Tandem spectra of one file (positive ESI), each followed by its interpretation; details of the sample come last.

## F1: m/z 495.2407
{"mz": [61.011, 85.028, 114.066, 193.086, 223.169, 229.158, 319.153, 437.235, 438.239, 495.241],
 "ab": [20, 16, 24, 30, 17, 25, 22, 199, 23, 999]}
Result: Best ion formula, uncertain: C20H40NaO12+. This scan alone may not settle the call. Confidence 0.81. Elutes at 168 s.
Peaks:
495.241 C20H40NaO12+ (precursor)
437.235 C18H38NaO10+
229.158 C16H21O+
223.169 C14H23O2+
193.086 C11H13O3+
85.028 C4H5O2+

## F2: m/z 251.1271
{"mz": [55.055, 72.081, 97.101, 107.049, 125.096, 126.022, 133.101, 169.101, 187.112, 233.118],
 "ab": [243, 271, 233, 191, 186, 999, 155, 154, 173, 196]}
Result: Composition C14H19O4+; not identified further. Confidence 0.94. Elutes at 165 s.
Peaks:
187.112 C13H15O+
169.101 C13H13+
133.101 C10H13+
125.096 C8H13O+
107.049 C7H7O+
97.101 C7H13+
55.055 C4H7+

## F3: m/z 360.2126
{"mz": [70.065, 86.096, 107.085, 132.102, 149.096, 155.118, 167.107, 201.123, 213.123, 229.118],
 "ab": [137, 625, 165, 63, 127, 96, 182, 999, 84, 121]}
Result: [M+H]+ of C16H29N3O6; a weak lead is Asp-Ile-Ile, CCC(C)C(NC(=O)C(NC(=O)C(N)CC(=O)O)C(C)CC)C(=O)O or something close to it. Confidence 0.51. Elutes at 167 s.
Peaks:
229.118 C10H17N2O4+
213.123 C10H17N2O3+
201.123 C9H17N2O3+
167.107 C10H15O2+
155.118 C8H15N2O+
149.096 C10H13O+
132.102 C6H14NO2+
107.085 C8H11+
86.096 C5H12N+
70.065 C4H8N+

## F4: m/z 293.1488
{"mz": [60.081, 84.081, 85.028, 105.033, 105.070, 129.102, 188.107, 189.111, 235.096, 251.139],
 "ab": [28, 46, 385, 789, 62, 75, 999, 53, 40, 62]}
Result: Likely 2-acetamido-6-benzamidohexanoic acid, CC(=O)NC(CCCCNC(=O)c1ccccc1)C(=O)O (C15H20N2O4, [M+H]+). Class: Benzene and substituted derivatives. Confidence 0.74. Elutes at 166 s.
Candidates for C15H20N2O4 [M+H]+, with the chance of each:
2-acetamido-6-benzamidohexanoic acid, CC(=O)NC(CCCCNC(=O)c1ccccc1)C(=O)O: 0.74
other: 0.26
Peaks:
251.139 C13H19N2O3+
188.107 C12H14NO+
129.102 C6H13N2O+
105.070 C8H9+
105.033 C7H5O+ benzoyl
85.028 C4H5O2+
84.081 C5H10N+

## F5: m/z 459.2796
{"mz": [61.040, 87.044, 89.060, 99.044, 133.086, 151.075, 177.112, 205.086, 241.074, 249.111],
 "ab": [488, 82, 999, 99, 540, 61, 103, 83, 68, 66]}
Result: Tentatively decaethylene glycol, OCCOCCOCCOCCOCCOCCOCCOCCOCCOCCO (C20H42O11, [M+H]+). Confidence 0.69. Elutes at 166 s.
Candidates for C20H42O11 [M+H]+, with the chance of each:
decaethylene glycol, OCCOCCOCCOCCOCCOCCOCCOCCOCCOCCO: 0.69
other: 0.31
Peaks:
249.111 C14H17O4+
205.086 C12H13O3+
177.112 C8H17O4+
151.075 C9H11O2+
133.086 C6H13O3+
99.044 C5H7O2+
89.060 C4H9O2+
87.044 C4H7O2+

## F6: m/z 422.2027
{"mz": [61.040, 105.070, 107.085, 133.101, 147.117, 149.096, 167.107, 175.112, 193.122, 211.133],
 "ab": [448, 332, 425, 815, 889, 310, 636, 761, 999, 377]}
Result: Ion C18H32NO10+, likely [M+NH4]+ of C18H28O10; structure open. Confidence 0.81. Elutes at 166 s.
Peaks:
211.133 C12H19O3+
193.122 C12H17O2+
175.112 C12H15O+
167.107 C10H15O2+
149.096 C10H13O+
147.117 C11H15+
133.101 C10H13+
107.085 C8H11+
105.070 C8H9+

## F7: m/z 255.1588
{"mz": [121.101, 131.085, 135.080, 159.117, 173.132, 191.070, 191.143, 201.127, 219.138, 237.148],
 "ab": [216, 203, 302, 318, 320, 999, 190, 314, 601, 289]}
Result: Ion C14H23O4+, likely [M+H]+ of C14H22O4; structure open. Confidence 0.86. Elutes at 166 s.
Peaks:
237.148 C14H21O3+
219.138 C14H19O2+
201.127 C14H17O+
191.143 C13H19O+
173.132 C13H17+
159.117 C12H15+
135.080 C9H11O+
131.085 C10H11+
121.101 C9H13+

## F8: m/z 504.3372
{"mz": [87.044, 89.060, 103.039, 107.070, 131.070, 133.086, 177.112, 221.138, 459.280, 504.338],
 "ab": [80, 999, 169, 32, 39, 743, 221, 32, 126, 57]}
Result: Tentatively CCOCCOCCOCCOCCOCCOCCOCCOCCOCCOCCO (C22H46O11, [M+NH4]+). Confidence 0.63. Elutes at 166 s.
Candidates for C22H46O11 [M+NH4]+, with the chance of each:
CCOCCOCCOCCOCCOCCOCCOCCOCCOCCOCCO: 0.63
OCCOCCOCCOCCOCCCCOCCOCCOCCOCCOCCO: 0.03
other: 0.34
Peaks:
504.338 C22H50NO11+ (precursor)
459.280 C20H43O11+
177.112 C8H17O4+
133.086 C6H13O3+
103.039 C4H7O3+
89.060 C4H9O2+
87.044 C4H7O2+

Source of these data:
Source: Homo sapiens
Mass spectrometer: Q Exactive
This injection: material: urine; method: C18 RP-UHPLC, positive mode, Q Exactive; clinical group: no diabetes, overweight
Project: IIN - Seed Urine Data
MassIVE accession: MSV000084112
